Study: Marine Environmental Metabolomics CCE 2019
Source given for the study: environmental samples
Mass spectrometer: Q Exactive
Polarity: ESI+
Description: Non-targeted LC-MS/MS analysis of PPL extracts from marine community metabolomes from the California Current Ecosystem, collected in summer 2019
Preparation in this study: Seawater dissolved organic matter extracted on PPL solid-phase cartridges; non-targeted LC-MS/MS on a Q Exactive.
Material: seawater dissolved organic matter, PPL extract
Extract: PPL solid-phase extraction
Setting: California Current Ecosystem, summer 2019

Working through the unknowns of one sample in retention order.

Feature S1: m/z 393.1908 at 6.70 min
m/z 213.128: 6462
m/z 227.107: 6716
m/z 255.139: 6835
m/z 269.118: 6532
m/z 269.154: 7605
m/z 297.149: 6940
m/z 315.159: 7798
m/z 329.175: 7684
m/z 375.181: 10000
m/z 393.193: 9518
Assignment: Losses from the precursor: H2O to 375.181, CH2O2 + H2O to 329.175, C6H12O6 to 213.128. Likely formula C21H28O7 ([M+H]+, ion C21H29O7+). Estimated probability 0.88.

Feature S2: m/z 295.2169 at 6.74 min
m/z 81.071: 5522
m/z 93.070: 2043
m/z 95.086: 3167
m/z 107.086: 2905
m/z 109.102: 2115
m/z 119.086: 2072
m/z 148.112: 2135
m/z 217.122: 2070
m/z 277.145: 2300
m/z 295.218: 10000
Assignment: Tentatively 2,5-dibenzyl-1,4-dimethylpiperazine, CN1CC(Cc2ccccc2)N(C)CC1Cc1ccccc1 (C20H26N2, [M+H]+). This scan alone may not settle the call. Estimated probability 0.70.
Candidates for C20H26N2 [M+H]+, with the chance of each: 2,5-dibenzyl-1,4-dimethylpiperazine, CN1CC(Cc2ccccc2)N(C)CC1Cc1ccccc1, p=0.70; none of these, p=0.30

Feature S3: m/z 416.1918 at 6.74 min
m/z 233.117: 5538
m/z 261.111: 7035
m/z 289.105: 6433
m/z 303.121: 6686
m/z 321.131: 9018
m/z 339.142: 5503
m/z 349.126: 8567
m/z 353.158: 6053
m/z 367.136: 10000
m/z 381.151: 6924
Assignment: Best ion formula, uncertain: C19H30NO9+. This ion alone may not settle the call.

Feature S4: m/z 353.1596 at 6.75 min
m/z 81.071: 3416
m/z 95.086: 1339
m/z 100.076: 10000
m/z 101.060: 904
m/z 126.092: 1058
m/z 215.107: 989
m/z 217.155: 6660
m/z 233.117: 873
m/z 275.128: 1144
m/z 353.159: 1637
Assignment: Likely formula C18H24O7 ([M+H]+, ion C18H25O7+). Much of the strong signal is not assigned to this ion.

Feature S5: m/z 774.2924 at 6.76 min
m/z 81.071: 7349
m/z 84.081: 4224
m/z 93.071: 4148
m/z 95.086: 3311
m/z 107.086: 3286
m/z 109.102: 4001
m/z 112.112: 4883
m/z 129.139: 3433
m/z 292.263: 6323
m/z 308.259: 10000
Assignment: Small ions: 112.112 C7H14N+, 84.081 C5H10N+, 81.071 C6H9+.

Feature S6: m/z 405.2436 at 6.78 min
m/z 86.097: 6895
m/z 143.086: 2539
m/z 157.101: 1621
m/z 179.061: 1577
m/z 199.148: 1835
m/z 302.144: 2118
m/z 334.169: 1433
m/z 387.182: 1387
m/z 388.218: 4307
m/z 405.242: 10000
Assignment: Losses from the precursor: NH3 to 388.218. Small ions: 143.086 C11H11+, 86.097 C5H12N+.

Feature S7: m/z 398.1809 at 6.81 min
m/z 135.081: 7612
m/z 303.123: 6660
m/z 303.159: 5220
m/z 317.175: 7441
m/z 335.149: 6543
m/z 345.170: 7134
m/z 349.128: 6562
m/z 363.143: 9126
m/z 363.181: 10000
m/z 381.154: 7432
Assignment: The ion is C19H28NO8+.

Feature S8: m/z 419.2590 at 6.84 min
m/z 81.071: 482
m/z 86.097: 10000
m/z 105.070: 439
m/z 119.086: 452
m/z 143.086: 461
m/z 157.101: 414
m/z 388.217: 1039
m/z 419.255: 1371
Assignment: Losses from the precursor: CH5N to 388.217. Small ions: 86.097 C5H12N+.
